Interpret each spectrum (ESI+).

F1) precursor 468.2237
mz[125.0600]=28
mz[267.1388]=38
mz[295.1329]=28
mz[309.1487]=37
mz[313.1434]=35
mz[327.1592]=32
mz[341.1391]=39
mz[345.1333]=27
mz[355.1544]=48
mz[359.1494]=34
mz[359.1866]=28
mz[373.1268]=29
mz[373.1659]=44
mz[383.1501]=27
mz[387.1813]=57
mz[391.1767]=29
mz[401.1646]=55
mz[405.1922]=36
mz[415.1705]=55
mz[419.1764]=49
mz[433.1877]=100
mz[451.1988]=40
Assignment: Fragments with one fitting formula: 125.0600 C7H9O2+. No confident formula. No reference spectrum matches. Retention 6.7 min.

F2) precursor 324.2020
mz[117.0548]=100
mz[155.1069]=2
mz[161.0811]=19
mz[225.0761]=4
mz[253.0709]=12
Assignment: Fragments with one fitting formula: 161.0811 C7H13O4+, 117.0548 C5H9O3+. No confident formula. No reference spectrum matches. Retention 6.7 min.

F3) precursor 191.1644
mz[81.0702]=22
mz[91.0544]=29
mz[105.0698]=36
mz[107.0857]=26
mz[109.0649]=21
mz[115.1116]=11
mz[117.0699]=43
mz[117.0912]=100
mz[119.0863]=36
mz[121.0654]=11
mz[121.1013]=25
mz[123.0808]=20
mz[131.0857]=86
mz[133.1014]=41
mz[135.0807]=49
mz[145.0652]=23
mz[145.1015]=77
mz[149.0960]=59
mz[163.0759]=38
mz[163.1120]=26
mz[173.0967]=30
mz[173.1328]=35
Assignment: Fragments with one fitting formula: 117.0912 C6H13O2+, 115.1116 C7H15O+. No confident formula. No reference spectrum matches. Retention 6.7 min.

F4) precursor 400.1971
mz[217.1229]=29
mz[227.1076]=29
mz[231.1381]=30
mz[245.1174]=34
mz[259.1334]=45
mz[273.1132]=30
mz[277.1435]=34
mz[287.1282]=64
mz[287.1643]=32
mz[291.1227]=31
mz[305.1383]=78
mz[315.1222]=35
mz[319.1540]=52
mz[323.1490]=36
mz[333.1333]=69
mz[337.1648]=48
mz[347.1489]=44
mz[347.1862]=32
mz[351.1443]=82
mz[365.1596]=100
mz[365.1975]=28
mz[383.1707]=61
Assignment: No confident formula. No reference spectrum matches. Retention 6.8 min.

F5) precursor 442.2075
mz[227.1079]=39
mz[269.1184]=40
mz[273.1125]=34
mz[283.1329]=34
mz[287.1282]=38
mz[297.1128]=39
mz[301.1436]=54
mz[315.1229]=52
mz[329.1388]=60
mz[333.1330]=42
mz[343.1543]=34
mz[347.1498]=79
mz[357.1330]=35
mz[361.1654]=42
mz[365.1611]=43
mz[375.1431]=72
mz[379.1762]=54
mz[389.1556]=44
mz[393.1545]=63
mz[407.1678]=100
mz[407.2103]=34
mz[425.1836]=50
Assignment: No confident formula. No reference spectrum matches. Retention 6.8 min.

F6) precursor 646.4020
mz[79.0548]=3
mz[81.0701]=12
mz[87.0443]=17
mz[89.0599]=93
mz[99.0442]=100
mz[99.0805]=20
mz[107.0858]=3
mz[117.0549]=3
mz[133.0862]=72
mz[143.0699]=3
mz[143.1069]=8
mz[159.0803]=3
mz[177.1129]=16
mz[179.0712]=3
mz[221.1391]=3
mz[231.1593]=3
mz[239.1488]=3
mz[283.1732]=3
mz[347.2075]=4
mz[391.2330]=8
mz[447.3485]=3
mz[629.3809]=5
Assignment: Fragments with one fitting formula: 143.1069 C8H15O2+, 133.0862 C6H13O3+, 99.0805 C6H11O+, 99.0442 C5H7O2+, 89.0599 C4H9O2+, 87.0443 C4H7O2+, 81.0701 C6H9+. No confident formula. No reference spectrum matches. Retention 6.8 min.

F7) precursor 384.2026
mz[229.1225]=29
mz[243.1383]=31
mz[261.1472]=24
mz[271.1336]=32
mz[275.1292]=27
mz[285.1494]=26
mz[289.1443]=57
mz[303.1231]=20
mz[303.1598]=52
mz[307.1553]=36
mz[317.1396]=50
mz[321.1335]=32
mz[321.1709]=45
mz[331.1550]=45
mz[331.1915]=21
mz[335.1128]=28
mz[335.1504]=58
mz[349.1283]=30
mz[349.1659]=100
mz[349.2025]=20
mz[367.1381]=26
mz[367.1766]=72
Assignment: No confident formula. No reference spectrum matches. Retention 6.8 min.

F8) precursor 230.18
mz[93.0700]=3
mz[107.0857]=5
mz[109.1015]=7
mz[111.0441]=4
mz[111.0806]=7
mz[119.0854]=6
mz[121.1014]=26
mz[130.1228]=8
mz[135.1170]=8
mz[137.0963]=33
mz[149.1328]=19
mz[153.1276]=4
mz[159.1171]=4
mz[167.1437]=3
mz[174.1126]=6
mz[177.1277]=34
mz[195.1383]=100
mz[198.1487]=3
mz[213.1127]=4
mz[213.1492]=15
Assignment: No confident formula. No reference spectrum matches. Retention 6.8 min.

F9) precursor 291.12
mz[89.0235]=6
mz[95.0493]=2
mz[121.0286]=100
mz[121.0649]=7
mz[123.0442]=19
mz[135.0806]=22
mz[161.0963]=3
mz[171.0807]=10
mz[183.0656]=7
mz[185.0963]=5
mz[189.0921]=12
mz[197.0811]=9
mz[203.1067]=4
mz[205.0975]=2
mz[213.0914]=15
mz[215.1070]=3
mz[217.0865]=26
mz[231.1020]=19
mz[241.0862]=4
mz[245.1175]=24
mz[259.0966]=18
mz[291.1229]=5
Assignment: Fragments with one fitting formula: 135.0806 C9H11O+, 123.0442 C7H7O2+, 121.0649 C8H9O+, 89.0235 C3H5O3+. No confident formula. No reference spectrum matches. Retention 6.9 min.

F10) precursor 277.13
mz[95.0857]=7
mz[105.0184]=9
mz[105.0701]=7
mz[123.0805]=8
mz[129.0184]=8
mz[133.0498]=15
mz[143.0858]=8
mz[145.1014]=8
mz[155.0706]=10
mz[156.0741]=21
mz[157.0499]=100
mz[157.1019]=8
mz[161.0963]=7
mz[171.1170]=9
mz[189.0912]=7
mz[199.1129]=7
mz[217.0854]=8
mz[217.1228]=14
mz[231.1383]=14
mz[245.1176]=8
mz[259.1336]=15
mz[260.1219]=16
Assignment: Fragments with one fitting formula: 171.1170 C13H15+, 157.1019 C12H13+, 157.0499 C7H9O4+, 155.0706 C8H11O3+, 145.1014 C11H13+, 143.0858 C11H11+, 133.0498 C5H9O4+, 129.0184 C5H5O4+, 123.0805 C8H11O+, 105.0701 C8H9+, 105.0184 C3H5O4+, 95.0857 C7H11+. No confident formula. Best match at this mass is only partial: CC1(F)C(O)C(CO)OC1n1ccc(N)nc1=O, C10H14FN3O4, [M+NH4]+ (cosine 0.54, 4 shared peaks). Retention 6.9 min.

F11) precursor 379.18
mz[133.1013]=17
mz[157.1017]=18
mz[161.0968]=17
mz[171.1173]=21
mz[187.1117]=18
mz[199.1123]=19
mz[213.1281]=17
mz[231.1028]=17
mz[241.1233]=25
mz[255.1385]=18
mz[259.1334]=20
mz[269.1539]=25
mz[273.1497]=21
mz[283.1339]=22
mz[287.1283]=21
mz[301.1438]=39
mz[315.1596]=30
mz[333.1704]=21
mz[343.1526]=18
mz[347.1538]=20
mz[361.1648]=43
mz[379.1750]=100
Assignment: Reads as calcium adduct ion (CaC16H34NO4Cl+). (p = 0.55). Retention 6.9 min.

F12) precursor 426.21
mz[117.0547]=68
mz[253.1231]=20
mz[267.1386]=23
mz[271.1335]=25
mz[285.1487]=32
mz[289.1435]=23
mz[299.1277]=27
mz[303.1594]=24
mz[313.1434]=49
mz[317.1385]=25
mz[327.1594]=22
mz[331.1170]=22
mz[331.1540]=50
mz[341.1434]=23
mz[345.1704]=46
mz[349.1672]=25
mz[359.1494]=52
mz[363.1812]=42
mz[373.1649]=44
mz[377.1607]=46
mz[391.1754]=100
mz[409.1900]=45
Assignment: Fragments with one fitting formula: 117.0547 C5H9O3+. No confident formula. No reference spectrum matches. Retention 6.9 min.

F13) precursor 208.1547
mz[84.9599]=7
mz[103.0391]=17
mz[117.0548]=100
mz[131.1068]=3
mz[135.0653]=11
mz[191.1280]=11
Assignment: Fragments with one fitting formula: 135.0653 C5H11O4+. No confident formula. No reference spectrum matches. Retention 6.9 min.

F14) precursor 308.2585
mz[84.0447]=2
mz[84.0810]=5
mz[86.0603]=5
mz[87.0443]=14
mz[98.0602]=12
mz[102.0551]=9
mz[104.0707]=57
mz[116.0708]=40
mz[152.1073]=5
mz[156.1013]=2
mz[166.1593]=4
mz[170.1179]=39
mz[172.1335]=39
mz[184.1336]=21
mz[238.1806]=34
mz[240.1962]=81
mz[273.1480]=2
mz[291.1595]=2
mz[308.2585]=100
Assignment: Fragments with one fitting formula: 172.1335 C9H18NO2+, 170.1179 C9H16NO2+, 166.1593 C11H20N+, 152.1073 C9H14NO+, 116.0708 C5H10NO2+, 104.0707 C4H10NO2+, 102.0551 C4H8NO2+, 98.0602 C5H8NO+, 87.0443 C4H7O2+, 86.0603 C4H8NO+, 84.0810 C5H10N+. No confident formula. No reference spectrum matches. Retention 7.0 min.

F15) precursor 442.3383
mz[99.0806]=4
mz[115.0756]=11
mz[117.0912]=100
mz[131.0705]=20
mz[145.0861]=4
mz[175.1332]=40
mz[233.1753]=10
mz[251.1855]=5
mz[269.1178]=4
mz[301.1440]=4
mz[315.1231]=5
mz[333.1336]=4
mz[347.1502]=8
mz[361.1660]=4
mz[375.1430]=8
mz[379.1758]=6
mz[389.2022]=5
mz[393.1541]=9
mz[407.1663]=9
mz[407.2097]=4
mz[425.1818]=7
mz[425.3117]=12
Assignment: Fragments with one fitting formula: 131.0705 C6H11O3+, 117.0912 C6H13O2+, 115.0756 C6H11O2+. No confident formula. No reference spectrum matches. Retention 7.0 min.

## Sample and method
Source given for the study: environmental samples
Acquired on: Q Exactive
Material: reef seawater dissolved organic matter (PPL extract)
Extract: solid-phase extraction (PPL)
Setting: coral reef, Moorea
Project: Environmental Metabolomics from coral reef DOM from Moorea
